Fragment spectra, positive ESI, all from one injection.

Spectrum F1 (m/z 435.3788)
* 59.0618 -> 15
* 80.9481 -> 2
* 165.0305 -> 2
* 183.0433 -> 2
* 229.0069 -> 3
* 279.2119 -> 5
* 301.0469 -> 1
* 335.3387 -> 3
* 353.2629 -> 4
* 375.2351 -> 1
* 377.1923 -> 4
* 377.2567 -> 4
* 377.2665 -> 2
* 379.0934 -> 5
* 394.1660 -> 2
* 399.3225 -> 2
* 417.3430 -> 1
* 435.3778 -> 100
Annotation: The ion is C23H51N2O5+. This ion alone may not settle the call. It comes off at 134 s.

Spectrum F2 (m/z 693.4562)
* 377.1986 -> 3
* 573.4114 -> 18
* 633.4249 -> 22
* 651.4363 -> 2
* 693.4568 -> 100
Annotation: Best ion formula, uncertain: C34H70KO11+. This ion alone may not settle the call. It comes off at 137 s.

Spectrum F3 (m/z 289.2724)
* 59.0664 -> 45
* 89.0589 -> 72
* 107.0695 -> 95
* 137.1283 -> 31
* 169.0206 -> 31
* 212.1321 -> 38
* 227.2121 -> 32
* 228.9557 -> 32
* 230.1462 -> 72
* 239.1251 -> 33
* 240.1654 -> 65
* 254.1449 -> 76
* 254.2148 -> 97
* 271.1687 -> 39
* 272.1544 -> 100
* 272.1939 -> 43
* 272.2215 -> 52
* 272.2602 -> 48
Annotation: Low-mass fragments fit 107.0695 C4H11O3+, 89.0589 C4H9O2+. Possible markers: 89.0589 (polyethylene glycol unit). It comes off at 145 s.

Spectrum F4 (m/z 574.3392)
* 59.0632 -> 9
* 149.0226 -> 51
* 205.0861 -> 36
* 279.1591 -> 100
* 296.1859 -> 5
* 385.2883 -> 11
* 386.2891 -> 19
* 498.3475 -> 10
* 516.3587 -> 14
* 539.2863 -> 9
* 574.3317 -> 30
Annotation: Best ion formula, uncertain: C32H48NO8+. This ion alone may not settle the call. Confidence 0.56. It comes off at 146 s.
Peaks:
149.0226 C8H5O3+
205.0861 C12H13O3+
279.1591 C16H23O4+
296.1859 C16H26NO4+
385.2883 C29H37+
386.2891 C21H40NO5+
574.3317 precursor

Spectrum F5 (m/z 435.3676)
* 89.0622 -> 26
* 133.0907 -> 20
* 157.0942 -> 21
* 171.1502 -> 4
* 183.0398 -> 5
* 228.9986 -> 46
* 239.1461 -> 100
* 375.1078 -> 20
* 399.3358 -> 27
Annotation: The ion is C24H51O6+. This ion alone may not settle the call. It comes off at 155 s.

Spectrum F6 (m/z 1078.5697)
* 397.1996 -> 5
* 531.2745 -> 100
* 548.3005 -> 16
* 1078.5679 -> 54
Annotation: Best ion formula, uncertain: C66H80NO12+. This ion alone may not settle the call. Much of the strong signal is not assigned to this ion. It comes off at 158 s.

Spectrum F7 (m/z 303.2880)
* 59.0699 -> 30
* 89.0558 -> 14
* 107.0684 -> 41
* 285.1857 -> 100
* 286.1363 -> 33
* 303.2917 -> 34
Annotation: Best ion formula, uncertain: C18H39O3+. This ion alone may not settle the call. It comes off at 169 s.

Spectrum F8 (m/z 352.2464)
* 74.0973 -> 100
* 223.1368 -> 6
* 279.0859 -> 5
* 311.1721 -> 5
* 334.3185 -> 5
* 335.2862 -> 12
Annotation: Low-mass fragments fit 74.0973 C4H12N+. Formula candidates: C20H34NO4+, score 0.30. It comes off at 169 s.

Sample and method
Method: QTOF positive mode
Run type: pooled QC
Data set: Metabolomics Workbench ST000722 - GNPS - Metabolomics of Diapause in Aedes albopictus
